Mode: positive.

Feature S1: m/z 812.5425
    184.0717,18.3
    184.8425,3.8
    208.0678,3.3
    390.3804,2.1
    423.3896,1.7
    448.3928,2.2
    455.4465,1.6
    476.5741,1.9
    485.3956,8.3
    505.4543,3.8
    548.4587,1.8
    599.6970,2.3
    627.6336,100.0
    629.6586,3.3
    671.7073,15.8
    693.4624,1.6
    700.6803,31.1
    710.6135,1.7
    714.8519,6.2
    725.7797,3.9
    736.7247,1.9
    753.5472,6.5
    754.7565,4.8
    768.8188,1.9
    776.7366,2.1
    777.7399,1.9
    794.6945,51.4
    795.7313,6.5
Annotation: Ion formula probably C44H79NO10P+. Some main peaks are unassigned, so the spectrum may be mixed. Retention 38.5 min.

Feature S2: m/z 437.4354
    95.0856,50.3 = C7H11+
    97.1013,59.8 = C7H13+
    98.9843,2.6
    107.0856,5.8 = C8H11+
    109.1013,100.0 = C8H13+
    111.1170,54.0 = C8H15+
    121.1013,7.4 = C9H13+
    123.1169,71.7 = C9H15+
    125.0963,2.0
    125.1325,15.6 = C9H17+
    127.1117,11.1 = C8H15O+
    135.1169,8.2 = C10H15+
    137.1325,37.1 = C10H17+
    139.1480,2.5
    149.1325,13.8 = C11H17+
    151.1481,43.3 = C11H19+
    163.1481,4.6 = C12H19+
    165.1638,11.1 = C12H21+
    171.1122,4.4
    177.1641,4.2 = C13H21+
    179.1792,5.6 = C13H23+
    191.1794,9.6 = C14H23+
    193.1949,4.9 = C14H25+
    207.2107,2.1
    233.2252,2.3
    325.2322,2.1
    381.2921,13.6
    419.3975,2.8
Annotation: Ion C29H57O2+, likely [M+H]+ of C29H56O2; structure open. (p = 0.86). Retention 38.7 min.

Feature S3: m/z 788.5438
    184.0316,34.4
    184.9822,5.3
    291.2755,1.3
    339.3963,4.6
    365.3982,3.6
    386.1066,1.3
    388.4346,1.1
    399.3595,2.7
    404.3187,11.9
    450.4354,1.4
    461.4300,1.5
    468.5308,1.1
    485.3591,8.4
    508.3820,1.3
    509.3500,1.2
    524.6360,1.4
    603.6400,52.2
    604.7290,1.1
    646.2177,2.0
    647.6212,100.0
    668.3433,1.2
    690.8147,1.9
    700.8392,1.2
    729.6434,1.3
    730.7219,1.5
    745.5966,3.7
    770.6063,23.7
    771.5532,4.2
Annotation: Ion formula probably C42H79NO10P+. Some main peaks are unassigned, so the spectrum may be mixed. Retention 39.1 min.

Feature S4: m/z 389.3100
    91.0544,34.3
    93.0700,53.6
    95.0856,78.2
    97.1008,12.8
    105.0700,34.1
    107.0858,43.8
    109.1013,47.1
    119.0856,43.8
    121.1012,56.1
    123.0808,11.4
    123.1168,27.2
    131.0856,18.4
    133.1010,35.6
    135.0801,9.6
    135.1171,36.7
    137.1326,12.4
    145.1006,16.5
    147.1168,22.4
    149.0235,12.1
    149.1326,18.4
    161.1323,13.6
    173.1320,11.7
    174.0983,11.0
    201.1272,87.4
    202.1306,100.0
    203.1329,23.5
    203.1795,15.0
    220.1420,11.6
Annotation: Small ions: 161.1323 C12H17+, 149.1326 C11H17+, 147.1168 C11H15+, 137.1326 C10H17+, 135.1171 C10H15+, 133.1010 C10H13+, 131.0856 C10H11+, 123.1168 C9H15+, 121.1012 C9H13+, 119.0856 C9H11+, 109.1013 C8H13+, 107.0858 C8H11+, 105.0700 C8H9+, 97.1008 C7H13+, 95.0856 C7H11+, 93.0700 C7H9+, 91.0544 C7H7+. Retention 40.0 min.

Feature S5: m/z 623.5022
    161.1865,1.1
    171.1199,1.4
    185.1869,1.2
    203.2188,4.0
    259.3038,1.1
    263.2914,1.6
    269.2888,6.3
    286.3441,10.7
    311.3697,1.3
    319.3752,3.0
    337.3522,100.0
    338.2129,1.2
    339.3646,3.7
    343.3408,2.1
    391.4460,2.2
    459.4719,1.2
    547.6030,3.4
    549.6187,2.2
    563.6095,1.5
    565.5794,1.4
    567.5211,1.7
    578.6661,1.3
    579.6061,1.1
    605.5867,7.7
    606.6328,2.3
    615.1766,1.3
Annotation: Ion formula C41H67O4+; adduct and structure open. This scan alone may not settle the call. Some main peaks are unassigned, so the spectrum may be mixed. Retention 40.3 min.

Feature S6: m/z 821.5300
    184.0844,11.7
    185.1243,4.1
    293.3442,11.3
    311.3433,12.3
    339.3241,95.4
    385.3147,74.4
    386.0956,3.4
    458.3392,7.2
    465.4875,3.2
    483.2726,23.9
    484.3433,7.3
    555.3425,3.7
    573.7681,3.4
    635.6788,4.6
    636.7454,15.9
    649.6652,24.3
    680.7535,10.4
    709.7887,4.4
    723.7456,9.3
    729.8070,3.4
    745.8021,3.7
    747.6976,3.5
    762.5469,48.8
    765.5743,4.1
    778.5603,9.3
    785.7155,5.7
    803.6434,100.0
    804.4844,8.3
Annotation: Ion formula probably C46H78O10P+. This scan alone may not settle the call. Some main peaks are unassigned, so the spectrum may be mixed. Retention 40.3 min.

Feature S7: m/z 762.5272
    184.0610,100.0 = C8H10NO4+
    185.1769,5.8
    399.3984,28.1 = C29H51+
    402.4880,2.7
    433.4165,3.8
    480.4731,2.9
    481.3289,3.5
    505.1973,3.7
    522.4571,2.6
    577.6335,27.0
    600.6465,2.8
    604.4528,3.9
    608.8313,3.3
    621.7678,34.4
    626.5129,3.0
    638.6861,5.2
    664.6538,5.2
    682.5122,2.8
    702.5741,3.6
    703.5435,3.5
    704.5154,6.1
    717.6051,2.6
    718.7478,3.3
    719.6968,3.7
    744.0813,6.5
    744.7346,60.1
    745.6570,9.1
    753.2563,2.7
Annotation: Ion formula probably C40H77NO10P+. (p = 0.53). Retention 40.4 min.

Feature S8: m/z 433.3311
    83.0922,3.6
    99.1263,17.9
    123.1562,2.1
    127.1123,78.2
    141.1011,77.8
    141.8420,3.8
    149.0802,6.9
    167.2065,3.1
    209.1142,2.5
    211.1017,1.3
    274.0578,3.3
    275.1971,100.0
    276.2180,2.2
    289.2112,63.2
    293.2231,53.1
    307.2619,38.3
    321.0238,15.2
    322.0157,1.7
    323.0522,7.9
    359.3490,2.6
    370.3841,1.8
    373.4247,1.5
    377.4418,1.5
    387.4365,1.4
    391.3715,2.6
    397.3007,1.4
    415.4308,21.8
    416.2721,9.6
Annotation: Ion formula probably C27H45O4+. Some main peaks are unassigned, so the spectrum may be mixed. Retention 40.6 min.

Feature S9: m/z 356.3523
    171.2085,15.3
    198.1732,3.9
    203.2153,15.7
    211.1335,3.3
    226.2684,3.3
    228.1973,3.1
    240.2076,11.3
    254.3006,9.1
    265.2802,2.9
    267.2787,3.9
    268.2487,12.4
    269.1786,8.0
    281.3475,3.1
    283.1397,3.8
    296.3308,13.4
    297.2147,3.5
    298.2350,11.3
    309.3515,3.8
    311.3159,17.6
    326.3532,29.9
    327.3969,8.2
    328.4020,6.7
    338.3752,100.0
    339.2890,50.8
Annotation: Ion formula C22H46NO2+; adduct and structure open. Retention 40.9 min.

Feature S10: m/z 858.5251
    91.0543,34.8 = C7H7+
    93.0701,35.7 = C7H9+
    95.0857,30.1 = C7H11+
    105.0700,29.5 = C8H9+
    107.0856,23.8 = C8H11+
    109.1013,13.9 = C8H13+
    117.0698,20.9 = C9H9+
    119.0855,27.0 = C9H11+
    120.9662,8.2
    121.1011,22.7 = C9H13+
    129.0699,6.9 = C10H9+
    131.0853,33.1 = C10H11+
    133.1012,18.4 = C10H13+
    135.1169,9.3 = C10H15+
    137.0705,5.9
    143.0851,8.4 = C11H11+
    145.1005,13.0 = C11H13+
    147.1169,7.5 = C11H15+
    157.1015,6.4 = C12H13+
    159.1165,7.9 = C12H15+
    161.1318,11.2 = C12H17+
    163.1479,6.2 = C12H19+
    171.1173,7.6 = C13H15+
    173.1328,7.2 = C13H17+
    184.0732,100.0 = C5H15NO4P+
    207.9978,22.7
    363.2883,6.8 = C23H39O3+
    673.5096,6.6
Annotation: Ion C48H77NO10P+, likely [M+H]+ of C48H76NO10P; structure open. (p = 0.85). Retention 41.0 min.

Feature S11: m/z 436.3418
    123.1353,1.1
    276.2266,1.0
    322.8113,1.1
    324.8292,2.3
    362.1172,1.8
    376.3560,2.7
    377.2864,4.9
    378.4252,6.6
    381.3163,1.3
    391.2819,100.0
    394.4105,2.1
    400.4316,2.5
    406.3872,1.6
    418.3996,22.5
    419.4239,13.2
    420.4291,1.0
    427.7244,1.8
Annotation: Tentative formulas, best first: C26H46NO4+ 0.10. Retention 41.2 min.

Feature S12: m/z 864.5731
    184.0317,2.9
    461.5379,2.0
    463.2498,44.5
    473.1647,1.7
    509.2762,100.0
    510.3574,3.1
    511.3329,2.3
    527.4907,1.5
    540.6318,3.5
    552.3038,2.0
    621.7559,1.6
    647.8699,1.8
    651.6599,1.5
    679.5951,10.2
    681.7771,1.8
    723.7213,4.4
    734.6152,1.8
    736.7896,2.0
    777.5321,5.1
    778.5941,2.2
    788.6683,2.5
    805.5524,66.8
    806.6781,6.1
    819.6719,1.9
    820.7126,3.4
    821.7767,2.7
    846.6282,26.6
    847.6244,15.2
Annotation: Ion formula probably C48H83NO10P+. Retention 41.2 min.

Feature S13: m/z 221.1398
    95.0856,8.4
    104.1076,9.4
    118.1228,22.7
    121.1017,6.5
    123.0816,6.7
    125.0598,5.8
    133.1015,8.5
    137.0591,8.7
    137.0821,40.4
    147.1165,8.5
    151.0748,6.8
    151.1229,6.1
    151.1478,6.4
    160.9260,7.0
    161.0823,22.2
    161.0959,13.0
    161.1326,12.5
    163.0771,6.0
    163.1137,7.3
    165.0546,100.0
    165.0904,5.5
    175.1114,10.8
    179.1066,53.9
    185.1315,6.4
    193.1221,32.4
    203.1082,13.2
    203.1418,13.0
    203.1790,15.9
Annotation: Small ions: 161.1326 C12H17+, 151.1478 C11H19+, 151.1229 C9H15N2+, 147.1165 C11H15+, 118.1228 C6H16NO+, 104.1076 C5H14NO+. Retention 41.5 min.

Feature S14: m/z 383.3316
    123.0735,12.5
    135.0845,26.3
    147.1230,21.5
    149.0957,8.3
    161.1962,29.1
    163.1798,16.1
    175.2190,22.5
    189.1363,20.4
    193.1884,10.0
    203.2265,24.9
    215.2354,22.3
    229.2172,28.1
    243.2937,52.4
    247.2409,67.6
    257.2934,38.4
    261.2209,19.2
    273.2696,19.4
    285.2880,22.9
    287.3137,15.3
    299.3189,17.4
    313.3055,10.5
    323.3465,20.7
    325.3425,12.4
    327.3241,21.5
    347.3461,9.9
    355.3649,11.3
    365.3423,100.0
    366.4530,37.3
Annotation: Ion formula probably C27H43O+. This scan alone may not settle the call. Retention 41.5 min.

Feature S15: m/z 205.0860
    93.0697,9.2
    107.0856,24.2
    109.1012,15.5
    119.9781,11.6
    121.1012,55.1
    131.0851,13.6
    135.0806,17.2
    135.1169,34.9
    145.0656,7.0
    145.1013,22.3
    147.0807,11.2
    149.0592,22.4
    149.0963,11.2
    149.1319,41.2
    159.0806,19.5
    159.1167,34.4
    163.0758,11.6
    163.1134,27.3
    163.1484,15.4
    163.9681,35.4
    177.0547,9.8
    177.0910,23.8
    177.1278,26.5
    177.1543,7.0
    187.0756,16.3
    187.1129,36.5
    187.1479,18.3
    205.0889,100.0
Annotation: Ion formula probably C12H13O3+. Retention 41.5 min.

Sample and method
Species: Mus musculus; MERS coronavirus
MS platform: LTQ Orbitrap Velos
Run details: strain: C57BL/6J-hDPP4; time: day 7; dose: 5x10^6 pfu; material: lung; treatment: icMERS-CoV MA1 infection, 5x10^6 pfu; method: lipidomics LC-MS/MS positive mode, LTQ Orbitrap Velos, HSS T3
Title: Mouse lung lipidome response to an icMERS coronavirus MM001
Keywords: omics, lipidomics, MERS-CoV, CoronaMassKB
